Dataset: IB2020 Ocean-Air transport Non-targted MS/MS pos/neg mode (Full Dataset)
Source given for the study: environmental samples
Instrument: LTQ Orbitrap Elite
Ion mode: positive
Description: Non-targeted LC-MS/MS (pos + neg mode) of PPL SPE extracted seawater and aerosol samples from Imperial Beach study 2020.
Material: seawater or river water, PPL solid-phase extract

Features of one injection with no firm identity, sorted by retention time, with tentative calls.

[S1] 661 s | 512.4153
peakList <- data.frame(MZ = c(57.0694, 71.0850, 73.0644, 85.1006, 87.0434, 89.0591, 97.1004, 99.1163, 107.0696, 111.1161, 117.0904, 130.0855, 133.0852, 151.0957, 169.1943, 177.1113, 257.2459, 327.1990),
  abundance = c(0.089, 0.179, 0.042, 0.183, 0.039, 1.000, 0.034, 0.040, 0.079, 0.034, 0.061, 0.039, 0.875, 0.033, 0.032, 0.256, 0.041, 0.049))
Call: Tentatively Dodecylheptaglycol, CCCCCCCCCCCCOCCOCCOCCOCCOCCOCCOCCO or a related isomer (C26H54O8, [M+NH4]+). Class: Organooxygen compounds.
Ranked candidates for C26H54O8 [M+NH4]+: Dodecylheptaglycol, CCCCCCCCCCCCOCCOCCOCCOCCOCCOCCOCCO (0.69); none of these (0.31)
Peaks: 57.0694 C4H9+; 71.0850 C5H11+; 73.0644 C4H9O+; 85.1006 C6H13+; 89.0591 C4H9O2+; 107.0696 C4H11O3+; 117.0904 C6H13O2+; 133.0852 C6H13O3+; 177.1113 C8H17O4+; 257.2459 C16H33O2+; 327.1990 C14H31O8+ (C12H27N lost)

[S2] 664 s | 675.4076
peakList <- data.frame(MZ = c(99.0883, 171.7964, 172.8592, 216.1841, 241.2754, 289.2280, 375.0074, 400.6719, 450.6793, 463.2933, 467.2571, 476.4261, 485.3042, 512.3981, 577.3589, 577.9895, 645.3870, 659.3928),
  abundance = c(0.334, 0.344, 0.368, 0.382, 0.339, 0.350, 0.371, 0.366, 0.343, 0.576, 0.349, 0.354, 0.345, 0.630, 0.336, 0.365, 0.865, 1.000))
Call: Ion formula probably C36H60NaO10+. This scan alone may not settle the call.

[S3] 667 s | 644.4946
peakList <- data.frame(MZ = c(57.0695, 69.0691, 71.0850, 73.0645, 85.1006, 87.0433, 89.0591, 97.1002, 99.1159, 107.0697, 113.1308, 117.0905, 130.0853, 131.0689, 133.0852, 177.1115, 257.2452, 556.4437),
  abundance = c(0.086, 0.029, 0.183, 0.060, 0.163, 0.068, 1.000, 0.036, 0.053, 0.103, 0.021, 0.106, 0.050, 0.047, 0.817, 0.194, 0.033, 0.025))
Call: Tentatively CCCCCCCCCCCCOCCOCCOCCOCCOCCOCCOCCOCCOCCOCCO or a related isomer (C32H66O11, [M+NH4]+). Class: Organooxygen compounds.
Ranked candidates for C32H66O11 [M+NH4]+: CCCCCCCCCCCCOCCOCCOCCOCCOCCOCCOCCOCCOCCOCCO (0.52); none of these (0.48)
Peaks: 57.0695 C4H9+; 71.0850 C5H11+; 73.0645 C4H9O+; 85.1006 C6H13+; 87.0433 C4H7O2+; 89.0591 C4H9O2+; 99.1159 C7H15+; 107.0697 C4H11O3+; 117.0905 C6H13O2+; 131.0689 C6H11O3+; 133.0852 C6H13O3+; 177.1115 C8H17O4+

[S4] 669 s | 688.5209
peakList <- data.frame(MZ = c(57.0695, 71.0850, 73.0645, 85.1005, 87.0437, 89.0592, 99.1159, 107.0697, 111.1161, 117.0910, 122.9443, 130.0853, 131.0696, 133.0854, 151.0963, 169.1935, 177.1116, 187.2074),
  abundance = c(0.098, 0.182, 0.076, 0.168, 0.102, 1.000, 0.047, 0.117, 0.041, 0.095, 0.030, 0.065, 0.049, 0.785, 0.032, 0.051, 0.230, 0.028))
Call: Tentatively CCCCCCCCCCCCOCCOCCOCCOCCOCCOCCOCCOCCOCCOCCOCCO or a related isomer (C34H70O12, [M+NH4]+).
Ranked candidates for C34H70O12 [M+NH4]+: CCCCCCCCCCCCOCCOCCOCCOCCOCCOCCOCCOCCOCCOCCOCCO (0.55); none of these (0.45)
Peaks: 57.0695 C4H9+; 71.0850 C5H11+; 73.0645 C4H9O+; 85.1005 C6H13+; 87.0437 C4H7O2+; 89.0592 C4H9O2+; 99.1159 C7H15+; 107.0697 C4H11O3+; 111.1161 C8H15+; 117.0910 C6H13O2+; 131.0696 C6H11O3+; 133.0854 C6H13O3+; 169.1935 C12H25+; 177.1116 C8H17O4+

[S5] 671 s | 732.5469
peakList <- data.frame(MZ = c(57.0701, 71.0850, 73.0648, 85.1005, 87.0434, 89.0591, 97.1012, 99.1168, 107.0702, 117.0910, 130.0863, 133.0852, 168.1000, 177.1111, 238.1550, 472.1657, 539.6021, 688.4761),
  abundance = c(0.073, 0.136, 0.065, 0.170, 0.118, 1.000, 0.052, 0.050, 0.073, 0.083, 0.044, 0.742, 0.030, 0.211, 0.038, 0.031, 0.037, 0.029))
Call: Tentatively CCCCCCCCCCCCOCCOCCOCCOCCOCCOCCOCCOCCOCCOCCOCCOCCO or a related isomer (C36H74O13, [M+NH4]+). Class: Organooxygen compounds.
Ranked candidates for C36H74O13 [M+NH4]+: CCCCCCCCCCCCOCCOCCOCCOCCOCCOCCOCCOCCOCCOCCOCCOCCO (0.38); none of these (0.62)
Peaks: 57.0701 C4H9+; 71.0850 C5H11+; 73.0648 C4H9O+; 85.1005 C6H13+; 87.0434 C4H7O2+; 89.0591 C4H9O2+; 97.1012 C7H13+; 99.1168 C7H15+; 107.0702 C4H11O3+; 117.0910 C6H13O2+; 133.0852 C6H13O3+; 177.1111 C8H17O4+

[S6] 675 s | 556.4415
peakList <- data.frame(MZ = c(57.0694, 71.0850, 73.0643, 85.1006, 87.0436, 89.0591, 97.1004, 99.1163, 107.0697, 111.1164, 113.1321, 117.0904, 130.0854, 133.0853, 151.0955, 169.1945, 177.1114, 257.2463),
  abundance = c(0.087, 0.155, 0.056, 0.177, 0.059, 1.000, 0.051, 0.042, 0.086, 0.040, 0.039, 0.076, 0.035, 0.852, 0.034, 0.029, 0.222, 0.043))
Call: Tentatively Octaethylene glycol monododecyl ether, CCCCCCCCCCCCOCCOCCOCCOCCOCCOCCOCCOCCO or a related isomer (C28H58O9, [M+NH4]+). Class: Organooxygen compounds.
Ranked candidates for C28H58O9 [M+NH4]+: Octaethylene glycol monododecyl ether, CCCCCCCCCCCCOCCOCCOCCOCCOCCOCCOCCOCCO (0.57); none of these (0.43)
Peaks: 57.0694 C4H9+; 71.0850 C5H11+; 73.0643 C4H9O+; 85.1006 C6H13+; 87.0436 C4H7O2+; 89.0591 C4H9O2+; 97.1004 C7H13+; 99.1163 C7H15+; 107.0697 C4H11O3+; 117.0904 C6H13O2+; 133.0853 C6H13O3+; 177.1114 C8H17O4+; 257.2463 C16H33O2+

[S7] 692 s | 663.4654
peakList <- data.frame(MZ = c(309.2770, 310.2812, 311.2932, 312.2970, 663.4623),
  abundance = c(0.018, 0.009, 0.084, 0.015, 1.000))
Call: C33H68NaO11+; most likely C33H68O11 as [M+Na]+. No structure assigned. Class: Organooxygen compounds. This ion alone may not settle the call.
Peaks: 309.2770 C20H37O2+; 311.2932 C20H39O2+; 663.4623 precursor

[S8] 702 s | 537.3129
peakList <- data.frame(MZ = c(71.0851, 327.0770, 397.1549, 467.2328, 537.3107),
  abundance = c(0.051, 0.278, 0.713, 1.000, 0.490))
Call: C33H46O4P+; most likely C33H45O4P as [M+H]+. No structure assigned. Class: Organic phosphoric acids and derivatives.
Ranked candidates for C33H45O4P [M+H]+: tris[4-(2-methylbutan-2-yl)phenyl] phosphate, CCC(C)(C)c1ccc(OP(=O)(Oc2ccc(C(C)(C)CC)cc2)Oc2ccc(C(C)(C)CC)cc2)cc1 (0.49); tris[2-(2-methylbutan-2-yl)phenyl] phosphate, CCC(C)(C)c1ccccc1OP(=O)(Oc1ccccc1C(C)(C)CC)Oc1ccccc1C(C)(C)CC (0.03); tris(4-pentan-3-ylphenyl) phosphate, CCC(CC)c1ccc(OP(=O)(Oc2ccc(C(CC)CC)cc2)Oc2ccc(C(CC)CC)cc2)cc1 (0.03); none of these (0.45)
Peaks: 71.0851 C5H11+; 327.0770 C18H16O4P+; 397.1549 C23H26O4P+ (C10H20 lost); 467.2328 C28H36O4P+ (C5H10 lost); 537.3107 precursor

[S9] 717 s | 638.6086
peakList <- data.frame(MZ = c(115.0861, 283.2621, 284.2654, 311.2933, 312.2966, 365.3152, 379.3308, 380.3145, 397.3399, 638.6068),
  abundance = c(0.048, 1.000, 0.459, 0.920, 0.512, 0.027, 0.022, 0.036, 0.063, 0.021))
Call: Ion formula probably C40H80NO4+. This scan alone may not settle the call.
Peaks: 283.2621 C18H35O2+; 311.2933 C20H39O2+; 638.6068 precursor

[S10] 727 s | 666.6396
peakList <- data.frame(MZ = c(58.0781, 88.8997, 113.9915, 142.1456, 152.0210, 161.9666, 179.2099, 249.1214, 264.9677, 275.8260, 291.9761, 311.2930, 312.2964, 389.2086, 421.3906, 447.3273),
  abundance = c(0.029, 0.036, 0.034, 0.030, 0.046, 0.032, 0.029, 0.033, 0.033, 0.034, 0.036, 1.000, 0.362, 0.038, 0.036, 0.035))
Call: Ion formula probably C42H84NO4+.
Peaks: 311.2930 C20H39O2+

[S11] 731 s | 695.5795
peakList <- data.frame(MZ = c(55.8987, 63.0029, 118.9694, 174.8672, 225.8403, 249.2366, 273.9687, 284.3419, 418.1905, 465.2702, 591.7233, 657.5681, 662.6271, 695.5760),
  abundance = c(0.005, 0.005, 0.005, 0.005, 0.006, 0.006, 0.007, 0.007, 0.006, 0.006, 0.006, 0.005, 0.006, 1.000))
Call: Reads as inorganic or metal-containing ion.

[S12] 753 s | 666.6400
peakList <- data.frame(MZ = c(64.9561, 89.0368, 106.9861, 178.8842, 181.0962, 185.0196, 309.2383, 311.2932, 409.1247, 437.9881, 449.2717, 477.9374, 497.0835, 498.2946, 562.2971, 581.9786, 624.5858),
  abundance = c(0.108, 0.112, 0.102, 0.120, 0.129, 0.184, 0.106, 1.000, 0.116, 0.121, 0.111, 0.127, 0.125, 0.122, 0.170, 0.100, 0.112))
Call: Ion formula probably C42H84NO4+.

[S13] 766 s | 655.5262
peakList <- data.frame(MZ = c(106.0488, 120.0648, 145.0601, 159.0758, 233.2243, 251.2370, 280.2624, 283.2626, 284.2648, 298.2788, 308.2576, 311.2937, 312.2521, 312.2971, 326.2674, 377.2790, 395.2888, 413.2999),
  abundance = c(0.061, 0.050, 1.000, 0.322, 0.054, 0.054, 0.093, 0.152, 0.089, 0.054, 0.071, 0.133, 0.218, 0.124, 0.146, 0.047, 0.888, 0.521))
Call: Tentatively CC(C)CCCCCCCCCCCC(=O)OC(CCCCCCCCCCCC(C)C)CC(=O)NCC(=O)NC(CO)C(=O)O or a related isomer (C37H70N2O7, [M+H]+). Class: Carboxylic acids and derivatives.
Ranked candidates for C37H70N2O7 [M+H]+: CC(C)CCCCCCCCCCCC(=O)OC(CCCCCCCCCCCC(C)C)CC(=O)NCC(=O)NC(CO)C(=O)O (0.29); NAGlySer 15:0/17:0, CCCCCCCCCCCCCCC(=O)OC(CCCCCCCC)CCCCCCCC(=O)NCC(=O)NC(CO)C(=O)O (0.06); none of these (0.65)
Peaks: 106.0488 C3H8NO3+; 120.0648 C4H10NO3+; 145.0601 C5H9N2O3+; 159.0758 C6H11N2O3+; 233.2243 C17H29+; 280.2624 C18H34NO+; 283.2626 C18H35O2+; 308.2576 C19H34NO2+; 311.2937 C20H39O2+; 312.2521 C18H34NO3+; 326.2674 C19H36NO3+; 395.2888 C22H39N2O4+; 413.2999 C22H41N2O5+

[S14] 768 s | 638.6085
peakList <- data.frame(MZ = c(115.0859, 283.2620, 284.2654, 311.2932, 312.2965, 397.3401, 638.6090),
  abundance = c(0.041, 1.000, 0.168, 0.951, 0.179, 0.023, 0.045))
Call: Ion formula probably C40H80NO4+.
Peaks: 283.2620 C18H35O2+; 311.2932 C20H39O2+; 638.6090 precursor

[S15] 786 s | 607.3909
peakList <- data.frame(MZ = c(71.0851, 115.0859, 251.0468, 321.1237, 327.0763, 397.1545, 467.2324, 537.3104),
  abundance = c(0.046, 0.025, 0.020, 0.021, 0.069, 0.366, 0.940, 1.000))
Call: C38H56O4P+; most likely C38H55O4P as [M+H]+. No structure assigned. Class: Organic phosphoric acids and derivatives.
Ranked candidates for C38H55O4P [M+H]+: CCC(C)(C)c1ccc(OP(=O)(Oc2ccccc2)Oc2ccc(C(C)(C)CC)cc2C(C)(C)CC)c(C(C)(C)CC)c1 (in silico) (0.10); CCC(C)(C)c1ccc(OP(=O)(Oc2ccc(C(C)(C)CC)cc2)Oc2ccc(C(C)(C)CC)cc2C(C)(C)CC)cc1 (in silico) (0.06); none of these (0.84)
Peaks: 71.0851 C5H11+; 327.0763 C18H16O4P+; 397.1545 C23H26O4P+; 467.2324 C28H36O4P+ (C10H20 lost); 537.3104 C33H46O4P+ (C5H10 lost)

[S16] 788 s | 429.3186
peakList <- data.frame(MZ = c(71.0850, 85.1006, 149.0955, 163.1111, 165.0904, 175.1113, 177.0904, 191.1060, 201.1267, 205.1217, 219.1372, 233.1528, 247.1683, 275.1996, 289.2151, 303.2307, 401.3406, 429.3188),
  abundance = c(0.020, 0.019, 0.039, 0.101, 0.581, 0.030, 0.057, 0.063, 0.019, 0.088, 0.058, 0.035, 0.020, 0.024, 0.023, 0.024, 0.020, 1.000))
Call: By mass alone: 165.0904 C10H13O2+, 163.1111 C11H15O+, 149.0955 C10H13O+.

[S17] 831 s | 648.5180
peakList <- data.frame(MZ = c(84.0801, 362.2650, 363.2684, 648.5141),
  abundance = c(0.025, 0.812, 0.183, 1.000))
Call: Ion formula probably C37H71NNaO6+.
Peaks: 362.2650 C20H37NNaO3+; 648.5141 precursor

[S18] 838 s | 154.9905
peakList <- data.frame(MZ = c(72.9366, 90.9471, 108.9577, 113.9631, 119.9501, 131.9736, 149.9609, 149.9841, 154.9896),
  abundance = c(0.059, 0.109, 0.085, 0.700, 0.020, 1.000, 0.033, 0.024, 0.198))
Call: Reads as inorganic or metal-containing ion.

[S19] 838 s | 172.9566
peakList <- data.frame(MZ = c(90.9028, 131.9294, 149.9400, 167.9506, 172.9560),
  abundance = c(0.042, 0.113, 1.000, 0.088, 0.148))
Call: Reads as inorganic or metal-containing ion.

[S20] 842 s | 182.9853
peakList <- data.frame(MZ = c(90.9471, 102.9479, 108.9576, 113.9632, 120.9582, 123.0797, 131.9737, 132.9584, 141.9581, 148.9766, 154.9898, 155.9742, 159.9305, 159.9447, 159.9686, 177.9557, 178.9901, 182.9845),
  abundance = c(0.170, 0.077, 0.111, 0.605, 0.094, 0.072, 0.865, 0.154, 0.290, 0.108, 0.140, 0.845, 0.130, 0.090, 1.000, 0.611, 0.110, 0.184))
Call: Reads as inorganic or metal-containing ion.

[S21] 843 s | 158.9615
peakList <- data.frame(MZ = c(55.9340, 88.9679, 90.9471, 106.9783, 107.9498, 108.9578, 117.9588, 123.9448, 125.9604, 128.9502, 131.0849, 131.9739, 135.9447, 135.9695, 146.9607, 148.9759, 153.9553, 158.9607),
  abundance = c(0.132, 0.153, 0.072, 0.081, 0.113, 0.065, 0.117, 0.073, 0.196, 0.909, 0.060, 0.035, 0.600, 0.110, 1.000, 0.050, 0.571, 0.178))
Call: Reads as inorganic or metal-containing ion.

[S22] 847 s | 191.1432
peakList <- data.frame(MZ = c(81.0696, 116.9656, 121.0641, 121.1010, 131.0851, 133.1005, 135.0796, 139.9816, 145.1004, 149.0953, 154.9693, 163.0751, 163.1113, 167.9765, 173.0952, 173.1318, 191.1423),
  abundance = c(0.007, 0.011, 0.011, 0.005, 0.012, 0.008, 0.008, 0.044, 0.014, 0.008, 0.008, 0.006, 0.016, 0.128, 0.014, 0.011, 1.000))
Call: Composition C13H19O+; not identified further.

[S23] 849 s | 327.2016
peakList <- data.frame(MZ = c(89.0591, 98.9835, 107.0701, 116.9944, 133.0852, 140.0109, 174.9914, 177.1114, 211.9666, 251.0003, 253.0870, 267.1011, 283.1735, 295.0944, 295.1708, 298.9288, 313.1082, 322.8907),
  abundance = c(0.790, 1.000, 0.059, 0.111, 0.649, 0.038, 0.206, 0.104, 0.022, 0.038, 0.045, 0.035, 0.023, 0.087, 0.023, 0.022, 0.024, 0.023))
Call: Composition C14H31O8+; not identified further.
Peaks: 89.0591 C4H9O2+; 107.0701 C4H11O3+; 133.0852 C6H13O3+ (C8H18O5 lost); 177.1114 C8H17O4+ (C6H14O4 lost)

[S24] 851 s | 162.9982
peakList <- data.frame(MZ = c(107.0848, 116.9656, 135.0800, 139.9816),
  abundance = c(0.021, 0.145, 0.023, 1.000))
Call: Reads as inorganic or metal-containing ion.

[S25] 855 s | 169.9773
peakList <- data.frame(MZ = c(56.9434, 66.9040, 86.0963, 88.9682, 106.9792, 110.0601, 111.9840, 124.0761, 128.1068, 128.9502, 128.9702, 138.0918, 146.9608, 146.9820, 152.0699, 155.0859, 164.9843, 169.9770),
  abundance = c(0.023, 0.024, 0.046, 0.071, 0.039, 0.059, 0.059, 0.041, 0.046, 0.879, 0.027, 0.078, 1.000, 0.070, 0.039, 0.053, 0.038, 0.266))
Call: Reads as inorganic or metal-containing ion. This scan alone may not settle the call.
